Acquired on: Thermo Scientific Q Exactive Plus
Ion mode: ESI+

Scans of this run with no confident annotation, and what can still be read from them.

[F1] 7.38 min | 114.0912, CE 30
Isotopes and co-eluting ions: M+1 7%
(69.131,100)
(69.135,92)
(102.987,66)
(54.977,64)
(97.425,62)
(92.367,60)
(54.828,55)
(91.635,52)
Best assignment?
Ion formula probably C6H12NO+. This scan alone may not settle the call. Some main peaks are unassigned, so the spectrum may be mixed.

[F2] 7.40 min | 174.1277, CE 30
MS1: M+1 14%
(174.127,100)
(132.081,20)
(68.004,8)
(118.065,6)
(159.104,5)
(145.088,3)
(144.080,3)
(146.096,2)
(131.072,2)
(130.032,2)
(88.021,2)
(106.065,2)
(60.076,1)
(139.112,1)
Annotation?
Mass differences fit C2H4 to 146.096, C3H6 to 132.081, C4H8 to 118.065. Peaks explained: 146.096 C10H12N+, 144.080 C10H10N+, 132.081 C9H10N+, 118.065 C8H8N+, 106.065 C7H8N+. [M+H]+ of C12H15N; probably 2,2,4-Trimethyl-1,2-dihydroquinoline, CC1=CC(C)(C)Nc2ccccc21 or a near isomer. Confidence 0.70.
Possible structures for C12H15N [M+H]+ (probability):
- 2,2,4-Trimethyl-1,2-dihydroquinoline, CC1=CC(C)(C)Nc2ccccc21 (0.42)
- something else (0.58)

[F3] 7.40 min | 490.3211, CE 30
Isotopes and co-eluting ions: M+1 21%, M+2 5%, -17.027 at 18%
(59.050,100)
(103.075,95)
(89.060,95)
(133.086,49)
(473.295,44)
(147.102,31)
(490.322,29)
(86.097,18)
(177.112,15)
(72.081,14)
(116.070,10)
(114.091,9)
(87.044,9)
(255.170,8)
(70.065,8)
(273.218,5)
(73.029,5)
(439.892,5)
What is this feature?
Mass differences fit NH3 to 473.295. Likely COCCOCCOCCOCCOCCOCCOCCOCCOCCOCCO (C21H44O11, [M+NH4]+). Confidence 0.72.
Possible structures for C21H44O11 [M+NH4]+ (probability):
- COCCOCCOCCOCCOCCOCCOCCOCCOCCOCCO (0.72)
- something else (0.28)

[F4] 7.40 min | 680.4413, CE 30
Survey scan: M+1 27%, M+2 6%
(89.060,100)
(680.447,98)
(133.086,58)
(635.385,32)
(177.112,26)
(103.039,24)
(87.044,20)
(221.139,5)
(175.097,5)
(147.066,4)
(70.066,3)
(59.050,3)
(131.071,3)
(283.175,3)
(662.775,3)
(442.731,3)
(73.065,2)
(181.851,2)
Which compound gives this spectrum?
Mass differences fit C2H7N to 635.385. Fragments with one fitting formula: 133.086 C6H13O3+, 103.039 C4H7O3+, 89.060 C4H9O2+, 87.044 C4H7O2+. Often a marker: 133.086 (polyethylene glycol unit), 89.060 (polyethylene glycol unit); isomers are possible. Formula: undetermined. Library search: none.

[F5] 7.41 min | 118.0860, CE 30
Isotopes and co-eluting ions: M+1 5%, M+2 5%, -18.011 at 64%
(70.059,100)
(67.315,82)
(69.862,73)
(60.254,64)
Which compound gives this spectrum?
Ion formula probably C5H12NO2+. This scan alone may not settle the call. Some main peaks are unassigned, so the spectrum may be mixed.

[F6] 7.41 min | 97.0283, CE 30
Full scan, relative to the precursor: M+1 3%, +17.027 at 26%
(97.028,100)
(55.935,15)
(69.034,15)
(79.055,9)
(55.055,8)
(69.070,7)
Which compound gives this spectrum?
Mass differences fit CO to 69.034. Likely formula C5H4O2 ([M+H]+, ion C5H5O2+).

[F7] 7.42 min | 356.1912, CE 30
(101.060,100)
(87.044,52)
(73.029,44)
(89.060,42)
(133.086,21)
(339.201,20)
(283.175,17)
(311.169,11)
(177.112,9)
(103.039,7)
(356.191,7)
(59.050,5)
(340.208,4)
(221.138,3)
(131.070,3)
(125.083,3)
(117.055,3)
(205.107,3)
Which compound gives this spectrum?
Likely formula C14H26O9 ([M+NH4]+, ion C14H30NO9+). This scan alone may not settle the call. Confidence 0.77. The spectrum may be mixed.

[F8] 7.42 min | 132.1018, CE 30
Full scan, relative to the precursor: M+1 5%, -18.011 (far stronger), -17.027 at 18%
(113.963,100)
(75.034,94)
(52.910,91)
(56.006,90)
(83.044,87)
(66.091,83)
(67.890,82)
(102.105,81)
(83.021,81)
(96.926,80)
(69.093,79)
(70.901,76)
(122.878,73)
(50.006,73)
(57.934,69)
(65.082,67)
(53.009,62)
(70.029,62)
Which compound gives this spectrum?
Ion formula probably C6H14NO2+. Some main peaks are unassigned, so the spectrum may be mixed.
